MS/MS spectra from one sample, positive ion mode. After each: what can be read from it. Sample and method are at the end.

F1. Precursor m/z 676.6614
strong (>30%): 60.045 [C2H6NO+] 280.264 [C18H34NO+]
medium (5-30%): 298.276 480.836 168.016 411.284 112.840 263.240 53.072
Interpretation: Ion formula probably C44H86NO3+.

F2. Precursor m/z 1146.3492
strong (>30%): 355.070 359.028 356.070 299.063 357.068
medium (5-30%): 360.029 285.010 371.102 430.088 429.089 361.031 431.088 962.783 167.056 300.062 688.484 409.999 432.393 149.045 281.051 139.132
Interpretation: Likely siloxane background ion.

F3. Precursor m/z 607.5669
strong (>30%): 607.569 [C39H75O4+ (precursor)]
medium (5-30%): 57.070 [C4H9+] 95.086 [C7H11+] 71.086 [C5H11+] 97.101 [C7H13+] 85.101 [C6H13+] 81.070 [C6H9+] 109.102 [C8H13+] 312.220 383.901 83.086 [C6H11+] 123.117 [C9H15+]
Interpretation: C39H75O4+; most likely C39H76O5 as [M+H-H2O]+. No structure assigned. Likely class: Glycerolipids.

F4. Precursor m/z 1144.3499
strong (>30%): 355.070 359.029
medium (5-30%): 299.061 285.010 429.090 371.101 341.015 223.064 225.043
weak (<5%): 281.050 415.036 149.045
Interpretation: Likely siloxane background ion.

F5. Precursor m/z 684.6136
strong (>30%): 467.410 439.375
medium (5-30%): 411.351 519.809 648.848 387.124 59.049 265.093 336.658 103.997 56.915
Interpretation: C41H82NO6+; most likely C41H78O6 as [M+NH4]+. No structure assigned.

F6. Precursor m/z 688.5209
strong (>30%): 89.060 [C4H9O2+] 133.086 [C6H13O3+]
medium (5-30%): 508.953 177.112 [C8H17O4+] 400.463 81.959 60.938 181.156
Interpretation: C34H74NO12+; most likely C34H70O12 as [M+NH4]+. No structure assigned.
Possible structures for C34H70O12 [M+NH4]+ (probability): 36% CCCCCCCCCCCCOCCOCCOCCOCCOCCOCCOCCOCCOCCOCCOCCO | 4% CCCCCCCCCCC(C)OCCOCCOCCOCCOCCOCCOCCOCCOCCOCCOCCO (in silico) | 60% something else

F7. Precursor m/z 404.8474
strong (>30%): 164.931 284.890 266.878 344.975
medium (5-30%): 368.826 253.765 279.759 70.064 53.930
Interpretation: Likely inorganic or metal-containing ion.

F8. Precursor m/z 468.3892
strong (>30%): 283.176 [C12H27O7+ (C12H27N lost)] 89.060 133.086 177.112
medium (5-30%): 284.173 363.994 146.999 73.048
Interpretation: C24H54NO7+; most likely C24H50O7 as [M+NH4]+. No structure assigned.
Possible structures for C24H50O7 [M+NH4]+ (probability): 15% Hexaethylene glycol monododecyl ether, CCCCCCCCCCCCOCCOCCOCCOCCOCCOCCO | 5% CCCCCCCCCCC(C)OCCOCCOCCOCCOCCOCCO (in silico) | 4% CCCCCCCC(CCCC)OCCOCCOCCOCCOCCOCCO | 76% something else

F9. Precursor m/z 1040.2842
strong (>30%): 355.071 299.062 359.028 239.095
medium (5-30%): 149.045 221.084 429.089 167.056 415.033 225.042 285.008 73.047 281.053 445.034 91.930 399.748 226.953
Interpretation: Likely siloxane background ion.

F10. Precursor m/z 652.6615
strong (>30%): 634.650 [C42H84NO2+ (H2O lost)]
medium (5-30%): 368.388 423.381 355.151
weak (<5%): 93.040 191.939 110.851 60.045 [C2H6NO+]
Interpretation: Likely the lipid Cer 42:0;O2 (C42H85NO3, [M+H]+).

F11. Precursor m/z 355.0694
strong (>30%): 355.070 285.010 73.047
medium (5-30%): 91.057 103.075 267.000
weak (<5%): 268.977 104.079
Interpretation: Likely siloxane background ion.

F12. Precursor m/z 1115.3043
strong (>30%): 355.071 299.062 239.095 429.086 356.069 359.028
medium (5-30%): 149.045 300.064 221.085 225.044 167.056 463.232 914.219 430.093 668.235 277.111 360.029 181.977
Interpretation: Likely siloxane background ion.

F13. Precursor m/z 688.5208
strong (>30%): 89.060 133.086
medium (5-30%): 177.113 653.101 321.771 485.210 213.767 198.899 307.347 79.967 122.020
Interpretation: Small ions: 133.086 C6H13O3+, 89.060 C4H9O2+. No formula scored well. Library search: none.

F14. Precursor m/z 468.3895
strong (>30%): 283.176 [C12H27O7+ (C12H27N lost)] 89.060 133.086 177.113
medium (5-30%): 327.783 239.149 [C10H23O6+] 195.124 [C8H19O5+] 244.779 263.243 419.997 159.044 192.162 111.868
Interpretation: C24H54NO7+; most likely C24H50O7 as [M+NH4]+. No structure assigned.
Possible structures for C24H50O7 [M+NH4]+ (probability): 38% Hexaethylene glycol monododecyl ether, CCCCCCCCCCCCOCCOCCOCCOCCOCCOCCO | 5% CCCCCCCCCCC(C)OCCOCCOCCOCCOCCOCCO (in silico) | 57% something else

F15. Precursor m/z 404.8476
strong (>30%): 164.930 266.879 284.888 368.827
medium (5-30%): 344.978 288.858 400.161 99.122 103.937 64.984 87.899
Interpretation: Likely inorganic or metal-containing ion.

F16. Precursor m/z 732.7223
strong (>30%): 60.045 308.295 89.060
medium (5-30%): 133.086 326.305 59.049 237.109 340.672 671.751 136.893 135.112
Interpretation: Small ions: 133.086 C6H13O3+, 89.060 C4H9O2+, 60.045 C2H6NO+, 59.049 C3H7O+. No formula scored well. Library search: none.

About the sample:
Sample origin: Homo sapiens
Mass spectrometer: Thermo Q Exactive Orbitrap
Study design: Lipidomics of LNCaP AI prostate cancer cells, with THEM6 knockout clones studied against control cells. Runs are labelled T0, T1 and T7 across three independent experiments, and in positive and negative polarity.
This injection: material: LNCaP AI cells; method: positive polarity, reversed-phase C18; extract: butanol-methanol (1:1); chromatography: Reversed phase; Acquity CSH C18 (100 x 2.1mm, 1.7um)
Dataset: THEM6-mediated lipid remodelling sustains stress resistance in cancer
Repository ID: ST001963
